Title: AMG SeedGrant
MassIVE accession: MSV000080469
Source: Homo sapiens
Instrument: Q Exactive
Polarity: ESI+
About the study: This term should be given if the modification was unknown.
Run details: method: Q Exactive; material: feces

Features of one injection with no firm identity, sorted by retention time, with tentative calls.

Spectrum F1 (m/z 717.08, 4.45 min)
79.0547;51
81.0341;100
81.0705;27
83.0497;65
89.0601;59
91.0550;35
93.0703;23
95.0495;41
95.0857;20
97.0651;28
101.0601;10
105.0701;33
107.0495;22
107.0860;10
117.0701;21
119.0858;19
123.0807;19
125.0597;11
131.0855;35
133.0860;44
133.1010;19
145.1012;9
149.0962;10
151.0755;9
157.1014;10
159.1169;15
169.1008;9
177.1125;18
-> Fragments with one fitting formula: 169.1008 C13H13+, 159.1169 C12H15+, 157.1014 C12H13+, 149.0962 C10H13O+, 145.1012 C11H13+, 131.0855 C10H11+, 125.0597 C7H9O2+, 123.0807 C8H11O+, 119.0858 C9H11+, 117.0701 C9H9+, 107.0860 C8H11+, 107.0495 C7H7O+, 105.0701 C8H9+, 101.0601 C5H9O2+, 97.0651 C6H9O+, 95.0857 C7H11+, 95.0495 C6H7O+, 93.0703 C7H9+, 91.0550 C7H7+, 89.0601 C4H9O2+, 83.0497 C5H7O+, 81.0705 C6H9+, 81.0341 C5H5O+, 79.0547 C6H7+. Commonly read as 91.0550 (benzyl or tropylium), 89.0601 (polyethylene glycol unit), though other structures fit.

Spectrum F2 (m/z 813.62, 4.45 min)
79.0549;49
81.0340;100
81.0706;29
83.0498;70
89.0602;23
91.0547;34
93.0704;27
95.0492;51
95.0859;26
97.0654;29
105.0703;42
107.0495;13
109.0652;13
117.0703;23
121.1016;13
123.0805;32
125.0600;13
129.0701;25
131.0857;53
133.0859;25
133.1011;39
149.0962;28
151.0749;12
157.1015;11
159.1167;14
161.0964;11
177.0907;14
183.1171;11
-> Fragments with one fitting formula: 159.1167 C12H15+, 157.1015 C12H13+, 149.0962 C10H13O+, 131.0857 C10H11+, 129.0701 C10H9+, 125.0600 C7H9O2+, 123.0805 C8H11O+, 121.1016 C9H13+, 117.0703 C9H9+, 109.0652 C7H9O+, 107.0495 C7H7O+, 105.0703 C8H9+, 97.0654 C6H9O+, 95.0859 C7H11+, 95.0492 C6H7O+, 93.0704 C7H9+, 91.0547 C7H7+, 89.0602 C4H9O2+, 83.0498 C5H7O+, 81.0706 C6H9+, 81.0340 C5H5O+, 79.0549 C6H7+. Commonly read as 91.0547 (benzyl or tropylium), 89.0602 (polyethylene glycol unit), though other structures fit.

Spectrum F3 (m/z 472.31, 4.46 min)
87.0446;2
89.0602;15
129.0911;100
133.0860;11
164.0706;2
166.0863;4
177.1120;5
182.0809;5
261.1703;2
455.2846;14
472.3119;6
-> Fragments with one fitting formula: 129.0911 C7H13O2+, 89.0602 C4H9O2+. Commonly read as 89.0602 (polyethylene glycol unit), though other structures fit.

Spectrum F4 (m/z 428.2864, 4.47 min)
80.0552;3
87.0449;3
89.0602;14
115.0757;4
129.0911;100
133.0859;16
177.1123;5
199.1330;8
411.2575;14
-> Fragments with one fitting formula: 129.0911 C7H13O2+, 89.0602 C4H9O2+.

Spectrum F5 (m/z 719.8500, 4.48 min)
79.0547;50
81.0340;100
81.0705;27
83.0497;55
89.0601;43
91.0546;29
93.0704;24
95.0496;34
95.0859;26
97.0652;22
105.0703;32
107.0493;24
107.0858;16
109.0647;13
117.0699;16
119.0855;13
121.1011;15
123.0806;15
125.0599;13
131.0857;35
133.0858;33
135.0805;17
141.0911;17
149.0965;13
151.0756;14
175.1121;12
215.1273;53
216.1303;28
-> Fragments with one fitting formula: 149.0965 C10H13O+, 141.0911 C8H13O2+, 135.0805 C9H11O+, 131.0857 C10H11+, 125.0599 C7H9O2+, 123.0806 C8H11O+, 121.1011 C9H13+, 119.0855 C9H11+, 117.0699 C9H9+, 107.0858 C8H11+, 107.0493 C7H7O+, 105.0703 C8H9+, 97.0652 C6H9O+, 95.0859 C7H11+, 95.0496 C6H7O+, 93.0704 C7H9+, 91.0546 C7H7+, 89.0601 C4H9O2+, 83.0497 C5H7O+, 81.0705 C6H9+, 81.0340 C5H5O+, 79.0547 C6H7+. Commonly read as 91.0546 (benzyl or tropylium), 89.0601 (polyethylene glycol unit), though other structures fit.

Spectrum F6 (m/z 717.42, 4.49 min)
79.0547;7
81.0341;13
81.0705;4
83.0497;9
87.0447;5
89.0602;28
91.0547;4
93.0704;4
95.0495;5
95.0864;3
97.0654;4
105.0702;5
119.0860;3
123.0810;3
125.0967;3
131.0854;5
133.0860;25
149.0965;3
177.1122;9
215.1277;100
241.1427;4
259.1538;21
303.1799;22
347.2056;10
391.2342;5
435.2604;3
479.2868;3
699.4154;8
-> Fragments with one fitting formula: 131.0854 C10H11+, 89.0602 C4H9O2+, 87.0447 C4H7O2+, 83.0497 C5H7O+, 81.0341 C5H5O+, 79.0547 C6H7+. Commonly read as 89.0602 (polyethylene glycol unit), though other structures fit.

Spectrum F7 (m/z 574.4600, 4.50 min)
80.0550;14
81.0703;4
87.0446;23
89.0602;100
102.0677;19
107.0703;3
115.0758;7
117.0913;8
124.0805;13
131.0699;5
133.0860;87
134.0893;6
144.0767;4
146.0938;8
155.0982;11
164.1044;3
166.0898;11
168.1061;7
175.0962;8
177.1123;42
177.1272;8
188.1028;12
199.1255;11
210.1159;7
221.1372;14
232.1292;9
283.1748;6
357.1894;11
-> Fragments with one fitting formula: 117.0913 C6H13O2+, 115.0758 C6H11O2+, 89.0602 C4H9O2+, 87.0446 C4H7O2+. Commonly read as 89.0602 (polyethylene glycol unit), though other structures fit.

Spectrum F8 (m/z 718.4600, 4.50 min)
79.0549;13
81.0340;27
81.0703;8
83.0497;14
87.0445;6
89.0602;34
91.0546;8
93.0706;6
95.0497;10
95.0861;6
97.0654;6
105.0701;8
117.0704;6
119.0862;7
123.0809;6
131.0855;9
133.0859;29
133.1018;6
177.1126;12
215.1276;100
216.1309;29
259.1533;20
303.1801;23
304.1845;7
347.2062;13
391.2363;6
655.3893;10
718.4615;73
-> Fragments with one fitting formula: 131.0855 C10H11+, 123.0809 C8H11O+, 119.0862 C9H11+, 117.0704 C9H9+, 105.0701 C8H9+, 97.0654 C6H9O+, 95.0861 C7H11+, 95.0497 C6H7O+, 93.0706 C7H9+, 91.0546 C7H7+, 89.0602 C4H9O2+, 87.0445 C4H7O2+, 83.0497 C5H7O+, 81.0703 C6H9+, 81.0340 C5H5O+, 79.0549 C6H7+. Commonly read as 89.0602 (polyethylene glycol unit), though other structures fit.

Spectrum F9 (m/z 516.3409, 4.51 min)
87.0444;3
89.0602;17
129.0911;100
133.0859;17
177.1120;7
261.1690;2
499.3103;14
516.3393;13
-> Fragments with one fitting formula: 129.0911 C7H13O2+, 89.0602 C4H9O2+. Commonly read as 89.0602 (polyethylene glycol unit), though other structures fit.

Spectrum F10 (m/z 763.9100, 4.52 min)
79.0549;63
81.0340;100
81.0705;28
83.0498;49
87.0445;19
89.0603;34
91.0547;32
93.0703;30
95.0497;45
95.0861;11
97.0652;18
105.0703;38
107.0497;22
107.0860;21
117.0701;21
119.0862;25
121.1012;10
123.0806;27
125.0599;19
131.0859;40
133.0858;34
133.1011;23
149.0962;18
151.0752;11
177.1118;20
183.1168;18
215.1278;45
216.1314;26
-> Fragments with one fitting formula: 149.0962 C10H13O+, 131.0859 C10H11+, 125.0599 C7H9O2+, 123.0806 C8H11O+, 121.1012 C9H13+, 119.0862 C9H11+, 117.0701 C9H9+, 107.0860 C8H11+, 107.0497 C7H7O+, 105.0703 C8H9+, 97.0652 C6H9O+, 95.0861 C7H11+, 95.0497 C6H7O+, 93.0703 C7H9+, 91.0547 C7H7+, 89.0603 C4H9O2+, 87.0445 C4H7O2+, 83.0498 C5H7O+, 81.0705 C6H9+, 81.0340 C5H5O+, 79.0549 C6H7+. Commonly read as 91.0547 (benzyl or tropylium), 89.0603 (polyethylene glycol unit), though other structures fit.

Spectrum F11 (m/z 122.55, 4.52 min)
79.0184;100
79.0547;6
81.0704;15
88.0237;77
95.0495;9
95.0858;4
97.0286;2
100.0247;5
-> No confident match or formula.

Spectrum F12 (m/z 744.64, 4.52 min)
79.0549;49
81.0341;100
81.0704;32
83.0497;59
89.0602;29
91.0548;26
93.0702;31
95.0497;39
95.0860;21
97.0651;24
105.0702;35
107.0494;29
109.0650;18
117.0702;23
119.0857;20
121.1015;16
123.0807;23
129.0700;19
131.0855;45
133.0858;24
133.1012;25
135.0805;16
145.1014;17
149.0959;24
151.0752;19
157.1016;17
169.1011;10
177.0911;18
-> Fragments with one fitting formula: 169.1011 C13H13+, 157.1016 C12H13+, 145.1014 C11H13+, 135.0805 C9H11O+, 131.0855 C10H11+, 129.0700 C10H9+, 123.0807 C8H11O+, 121.1015 C9H13+, 119.0857 C9H11+, 117.0702 C9H9+, 109.0650 C7H9O+, 107.0494 C7H7O+, 105.0702 C8H9+, 97.0651 C6H9O+, 95.0860 C7H11+, 95.0497 C6H7O+, 93.0702 C7H9+, 91.0548 C7H7+, 89.0602 C4H9O2+, 83.0497 C5H7O+, 81.0704 C6H9+, 81.0341 C5H5O+, 79.0549 C6H7+. Commonly read as 91.0548 (benzyl or tropylium), 89.0602 (polyethylene glycol unit), though other structures fit.

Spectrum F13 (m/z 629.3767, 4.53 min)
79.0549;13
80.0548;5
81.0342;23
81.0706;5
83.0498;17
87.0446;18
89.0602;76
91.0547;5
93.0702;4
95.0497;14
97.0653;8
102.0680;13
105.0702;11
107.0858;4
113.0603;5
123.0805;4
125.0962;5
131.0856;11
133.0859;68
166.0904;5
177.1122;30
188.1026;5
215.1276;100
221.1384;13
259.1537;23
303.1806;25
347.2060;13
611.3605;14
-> Fragments with one fitting formula: 131.0856 C10H11+, 105.0702 C8H9+, 97.0653 C6H9O+, 95.0497 C6H7O+, 91.0547 C7H7+, 89.0602 C4H9O2+, 87.0446 C4H7O2+, 83.0498 C5H7O+, 81.0342 C5H5O+, 79.0549 C6H7+. Commonly read as 89.0602 (polyethylene glycol unit), though other structures fit.

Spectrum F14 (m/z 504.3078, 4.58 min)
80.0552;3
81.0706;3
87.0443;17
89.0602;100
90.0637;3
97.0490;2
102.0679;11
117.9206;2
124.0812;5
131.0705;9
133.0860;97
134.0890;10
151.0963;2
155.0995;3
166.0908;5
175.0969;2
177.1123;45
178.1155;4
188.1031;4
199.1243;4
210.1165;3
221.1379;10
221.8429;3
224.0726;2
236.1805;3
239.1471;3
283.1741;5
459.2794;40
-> Fragments with one fitting formula: 131.0705 C6H11O3+, 89.0602 C4H9O2+, 87.0443 C4H7O2+. Commonly read as 89.0602 (polyethylene glycol unit), though other structures fit.

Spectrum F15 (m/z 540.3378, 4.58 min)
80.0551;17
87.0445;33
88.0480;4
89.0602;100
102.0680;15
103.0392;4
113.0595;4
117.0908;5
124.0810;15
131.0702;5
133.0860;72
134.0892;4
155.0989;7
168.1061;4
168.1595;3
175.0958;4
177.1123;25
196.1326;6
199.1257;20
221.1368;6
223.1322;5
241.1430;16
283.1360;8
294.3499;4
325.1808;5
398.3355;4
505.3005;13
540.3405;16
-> Fragments with one fitting formula: 89.0602 C4H9O2+, 87.0445 C4H7O2+. Commonly read as 89.0602 (polyethylene glycol unit), though other structures fit.

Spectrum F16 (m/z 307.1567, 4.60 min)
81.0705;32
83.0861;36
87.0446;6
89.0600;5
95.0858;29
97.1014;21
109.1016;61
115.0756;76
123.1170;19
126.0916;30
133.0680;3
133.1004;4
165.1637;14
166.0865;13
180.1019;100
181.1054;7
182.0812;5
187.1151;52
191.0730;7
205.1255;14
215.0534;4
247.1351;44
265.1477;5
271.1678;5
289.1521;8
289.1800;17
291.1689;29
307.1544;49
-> Fragments with one fitting formula: 165.1637 C12H21+, 126.0916 C7H12NO+, 123.1170 C9H15+, 115.0756 C6H11O2+, 109.1016 C8H13+, 97.1014 C7H13+, 95.0858 C7H11+, 89.0600 C4H9O2+, 87.0446 C4H7O2+, 83.0861 C6H11+, 81.0705 C6H9+.

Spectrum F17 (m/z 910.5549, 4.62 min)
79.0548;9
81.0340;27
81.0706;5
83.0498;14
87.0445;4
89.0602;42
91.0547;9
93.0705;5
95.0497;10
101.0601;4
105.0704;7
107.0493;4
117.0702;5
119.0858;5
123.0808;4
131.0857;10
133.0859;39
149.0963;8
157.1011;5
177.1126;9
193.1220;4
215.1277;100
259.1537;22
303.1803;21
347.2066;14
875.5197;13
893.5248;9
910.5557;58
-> Fragments with one fitting formula: 149.0963 C10H13O+, 131.0857 C10H11+, 117.0702 C9H9+, 105.0704 C8H9+, 95.0497 C6H7O+, 91.0547 C7H7+, 89.0602 C4H9O2+, 83.0498 C5H7O+, 81.0706 C6H9+, 81.0340 C5H5O+, 79.0548 C6H7+. Commonly read as 89.0602 (polyethylene glycol unit), though other structures fit.

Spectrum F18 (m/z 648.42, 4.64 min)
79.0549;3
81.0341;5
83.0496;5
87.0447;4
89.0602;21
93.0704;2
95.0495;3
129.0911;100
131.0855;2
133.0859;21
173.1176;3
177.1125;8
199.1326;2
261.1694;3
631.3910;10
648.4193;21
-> Fragments with one fitting formula: 129.0911 C7H13O2+, 89.0602 C4H9O2+, 81.0341 C5H5O+. Commonly read as 89.0602 (polyethylene glycol unit), though other structures fit.

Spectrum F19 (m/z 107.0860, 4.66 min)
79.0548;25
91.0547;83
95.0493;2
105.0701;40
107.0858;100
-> Fragments with one fitting formula: 105.0701 C8H9+, 91.0547 C7H7+, 79.0548 C6H7+. Commonly read as 91.0547 (benzyl or tropylium), though other structures fit.
